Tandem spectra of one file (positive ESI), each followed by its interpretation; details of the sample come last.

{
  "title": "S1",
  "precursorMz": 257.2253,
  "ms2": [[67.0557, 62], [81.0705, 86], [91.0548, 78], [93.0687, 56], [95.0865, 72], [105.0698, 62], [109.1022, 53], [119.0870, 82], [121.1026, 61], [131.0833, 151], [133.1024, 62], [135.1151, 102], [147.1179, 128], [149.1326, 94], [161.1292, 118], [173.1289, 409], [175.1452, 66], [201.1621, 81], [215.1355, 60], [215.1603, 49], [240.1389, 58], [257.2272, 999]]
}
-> Ion formula C19H29+; adduct and structure open. This scan alone may not settle the call. Retention 644 s.

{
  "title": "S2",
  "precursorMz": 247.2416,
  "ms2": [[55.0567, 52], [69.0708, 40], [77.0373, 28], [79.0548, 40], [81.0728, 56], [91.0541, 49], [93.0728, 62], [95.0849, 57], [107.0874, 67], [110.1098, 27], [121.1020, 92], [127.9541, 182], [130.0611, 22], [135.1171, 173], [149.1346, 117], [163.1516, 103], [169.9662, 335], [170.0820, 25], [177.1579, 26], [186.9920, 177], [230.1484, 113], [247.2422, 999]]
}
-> Tentative composition C18H31+. The call may need more than this one scan. Retention 641 s.

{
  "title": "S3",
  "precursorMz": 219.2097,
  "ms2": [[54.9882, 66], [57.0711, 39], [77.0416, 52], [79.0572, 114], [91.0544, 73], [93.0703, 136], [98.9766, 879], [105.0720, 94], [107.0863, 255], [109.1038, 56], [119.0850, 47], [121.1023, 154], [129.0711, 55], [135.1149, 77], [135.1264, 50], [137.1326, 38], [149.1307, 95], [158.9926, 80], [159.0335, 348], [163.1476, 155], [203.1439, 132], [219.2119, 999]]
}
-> Neutral losses: C4H8 to 163.1476. Low-mass fragments fit 163.1476 C12H19+, 119.0850 C9H11+, 93.0703 C7H9+, 91.0544 C7H7+. No formula scored well. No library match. Retention 644 s.

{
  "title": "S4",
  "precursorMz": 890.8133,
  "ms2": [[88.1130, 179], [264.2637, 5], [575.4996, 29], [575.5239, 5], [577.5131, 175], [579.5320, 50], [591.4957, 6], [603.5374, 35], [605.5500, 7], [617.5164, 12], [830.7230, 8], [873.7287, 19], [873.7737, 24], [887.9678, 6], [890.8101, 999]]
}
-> Ion formula C56H108NO6+; adduct and structure open. This scan alone may not settle the call. Retention 609 s.

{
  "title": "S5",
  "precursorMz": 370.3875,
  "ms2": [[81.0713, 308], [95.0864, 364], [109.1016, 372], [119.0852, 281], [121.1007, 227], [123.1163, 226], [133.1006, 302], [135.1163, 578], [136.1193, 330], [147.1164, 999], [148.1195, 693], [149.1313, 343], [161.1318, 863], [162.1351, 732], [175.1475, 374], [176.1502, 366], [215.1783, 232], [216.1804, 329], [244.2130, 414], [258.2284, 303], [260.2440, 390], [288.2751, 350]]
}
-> Low-mass fragments fit 161.1318 C12H17+, 149.1313 C11H17+, 147.1164 C11H15+, 135.1163 C10H15+, 133.1006 C10H13+, 123.1163 C9H15+, 121.1007 C9H13+, 119.0852 C9H11+, 109.1016 C8H13+. No formula scored well. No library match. Retention 634 s.

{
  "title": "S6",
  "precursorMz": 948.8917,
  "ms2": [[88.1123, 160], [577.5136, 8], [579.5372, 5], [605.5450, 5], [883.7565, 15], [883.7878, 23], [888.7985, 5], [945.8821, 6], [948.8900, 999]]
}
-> Tentative composition C60H118NO6+. Likely class: Glycerolipids. Estimated probability 0.75. Retention 651 s.

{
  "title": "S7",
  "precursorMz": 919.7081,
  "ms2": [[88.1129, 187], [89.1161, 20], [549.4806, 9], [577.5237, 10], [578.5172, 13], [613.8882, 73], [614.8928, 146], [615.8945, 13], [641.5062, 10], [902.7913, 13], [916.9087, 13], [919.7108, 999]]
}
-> Tentative composition C57H100KO6+. This ion alone may not settle the call. Retention 617 s.

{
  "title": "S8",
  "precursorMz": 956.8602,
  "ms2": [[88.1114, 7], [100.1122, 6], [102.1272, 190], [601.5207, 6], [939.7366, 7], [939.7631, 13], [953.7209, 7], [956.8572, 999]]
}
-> Tentative composition C61H114NO6+. This scan alone may not settle the call. Estimated probability 0.70. Retention 615 s.

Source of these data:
Study organism: Homo sapiens
Title: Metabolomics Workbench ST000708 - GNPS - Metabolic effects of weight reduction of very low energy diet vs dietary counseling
